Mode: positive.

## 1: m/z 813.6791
strong (>30%): 184.074
medium (5-30%): 623.232 146.977 331.213 528.115 551.493 675.058 650.023 493.858 197.023 568.957 716.805 503.472 445.759 812.094 267.274 746.218 556.785 593.991 629.555 185.077 479.357 [C24H52N2O5P+]
What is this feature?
A weak lead: SM 42:2;O2, C47H93N2O6P, [M+H]+. A better scan would help confirm this. Estimated probability 0.69. Retention time: 6.7 min.

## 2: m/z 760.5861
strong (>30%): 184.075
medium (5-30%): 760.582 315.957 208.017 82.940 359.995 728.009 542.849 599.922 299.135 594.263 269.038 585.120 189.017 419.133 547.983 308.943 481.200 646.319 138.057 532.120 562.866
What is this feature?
[M+H]+ of PC 34:1, C42H82NO8P. Much of the strong signal is not assigned to this ion. Retention time: 6.0 min.

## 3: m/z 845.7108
strong (>30%): 184.074
medium (5-30%): 662.620 760.580 783.574 109.097 723.497 146.981 659.600 86.102 784.573 125.002 660.608 155.007 [C5H3N2O4+] 256.151 [C13H22NO4+] 843.700 523.995 663.944 265.276 158.014 397.149 662.664 137.134
Best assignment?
Likely the lipid PC O-40:2 (C48H94NO7P, [M+NH4]+). Estimated probability 0.74. Retention time: 8.1 min.

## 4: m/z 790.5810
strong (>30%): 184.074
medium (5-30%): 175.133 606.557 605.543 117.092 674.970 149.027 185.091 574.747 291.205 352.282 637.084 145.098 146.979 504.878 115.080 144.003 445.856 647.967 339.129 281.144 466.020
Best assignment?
Ion formula probably C46H81NO7P+. A better scan would help confirm this. Retention time: 6.5 min.

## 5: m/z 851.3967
strong (>30%): 437.192 438.197 808.009
medium (5-30%): 439.200 167.142 [C11H19O+] 814.134 184.075 623.753 116.923 592.534 207.161 216.977 732.866 800.691 498.232 506.707 165.014 662.612 135.004 [C5H4NaO3+] 458.899 568.848 767.105
Identity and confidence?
Ion formula probably C48H60NaO12+. A better scan would help confirm this. Estimated probability 0.75. Retention time: 6.2 min.

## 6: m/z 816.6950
strong (>30%): 184.074
medium (5-30%): 185.078 695.225 434.972 578.972 350.881 612.888 104.106 [C5H14NO+] 756.555 562.980 664.829 609.105 629.540 477.379 [C25H54N2O4P+] 337.268 453.790 483.033 460.898 261.048 659.591 551.512 [C34H67N2O3+] 631.557
Annotation?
Ion formula probably C46H95N3O6P+. Estimated probability 0.57. Retention time: 6.8 min.

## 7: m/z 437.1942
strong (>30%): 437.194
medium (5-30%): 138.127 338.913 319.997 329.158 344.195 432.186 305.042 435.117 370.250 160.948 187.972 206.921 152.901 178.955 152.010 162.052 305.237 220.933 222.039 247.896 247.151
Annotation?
Ion formula probably C24H30NaO6+. A better scan would help confirm this. Retention time: 6.1 min.

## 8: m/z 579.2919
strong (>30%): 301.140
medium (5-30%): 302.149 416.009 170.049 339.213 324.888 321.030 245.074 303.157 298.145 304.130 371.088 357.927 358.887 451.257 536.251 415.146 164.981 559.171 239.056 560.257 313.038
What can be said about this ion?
Ion formula probably C32H44NaO8+. A better scan would help confirm this. Estimated probability 0.89. Retention time: 7.3 min.

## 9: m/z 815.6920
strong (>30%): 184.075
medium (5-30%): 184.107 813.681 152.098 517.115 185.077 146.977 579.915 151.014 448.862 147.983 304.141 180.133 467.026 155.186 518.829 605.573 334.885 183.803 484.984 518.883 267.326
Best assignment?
A weak lead: SM 42:1;O2, C47H95N2O6P, [M+H]+. A better scan would help confirm this. Estimated probability 0.66. Retention time: 7.0 min.

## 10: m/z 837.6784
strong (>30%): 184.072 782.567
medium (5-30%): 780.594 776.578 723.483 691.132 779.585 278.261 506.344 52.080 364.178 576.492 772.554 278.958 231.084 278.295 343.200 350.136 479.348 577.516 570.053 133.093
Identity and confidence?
Ion formula probably C47H95N2NaO6P+. Another ion of the same compound would help confirm this. Retention time: 8.0 min.

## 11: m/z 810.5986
strong (>30%): 184.074
medium (5-30%): 185.078 176.070 [C10H10NO2+] 146.984 [C4H4O4P+] 186.074 [C8H12NO4+] 625.514 324.050 756.546 [C42H79NO8P+ loss of C4H6] 493.933 483.344 [C24H52O7P+] 135.003 295.208 121.102 [C9H13+] 265.266 599.513 630.603 613.135 751.588 86.097 [C5H12N+] 808.579 358.894 178.164
Best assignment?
Likely the lipid PC 38:4 (C46H84NO8P, [M+H]+). Estimated probability 0.81. Retention time: 7.3 min.

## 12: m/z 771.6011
strong (>30%): 184.074
medium (5-30%): 771.597 [precursor] 631.560 633.577 768.551 628.547 273.215 [C14H29N2O3+] 341.054 760.588 761.580 431.085 236.082 627.535 366.146 386.849 755.676 629.549 342.318 426.787 712.502 630.575 205.112
Best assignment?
Ion formula probably C43H84N2O7P+. Estimated probability 0.57. Retention time: 8.3 min.

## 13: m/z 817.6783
strong (>30%): 184.075
medium (5-30%): 386.266 208.000 [C5H7NO6P+] 633.661 [C42H85N2O+] 123.110 387.021 638.158 217.108 146.981 374.058 287.024 498.653 473.755 709.125 803.664 [C45H92N2O7P+ loss of CH2] 453.016 675.620 623.932 746.185 168.936 299.038 357.145
Best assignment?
A weak lead: PC O-38:2, C46H90NO7P, [M+NH4]+. Estimated probability 0.64. Retention time: 6.7 min.

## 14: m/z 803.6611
strong (>30%): 184.073
medium (5-30%): 803.656 [precursor] 119.081 [C4H11N2O2+] 483.016 569.029 121.100 [C9H13+] 340.940 707.877 185.074 275.078 [C10H16N2O5P+] 630.803 549.003 160.999 [C5H6O4P+] 527.806 757.436 219.137 [C14H19O2+] 485.983 619.531 135.003 374.350 488.145 782.555
Identity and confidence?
A weak lead: SM 40:0;O4, C45H93N2O8P, [M+H-H2O]+. A better scan would help confirm this. Estimated probability 0.69. Retention time: 7.0 min.

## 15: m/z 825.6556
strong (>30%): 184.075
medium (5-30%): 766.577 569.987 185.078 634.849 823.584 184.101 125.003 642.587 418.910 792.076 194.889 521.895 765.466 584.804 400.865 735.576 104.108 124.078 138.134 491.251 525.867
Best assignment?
Ion formula probably C47H90N2O7P+. A better scan would help confirm this. Retention time: 7.7 min.

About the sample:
Acquired on: maXis
Study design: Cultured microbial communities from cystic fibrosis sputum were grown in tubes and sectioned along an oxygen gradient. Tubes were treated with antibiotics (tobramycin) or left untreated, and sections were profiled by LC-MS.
Run type: blank
Study: 3D WinCF Tubes
Keywords: cystic fibrosis
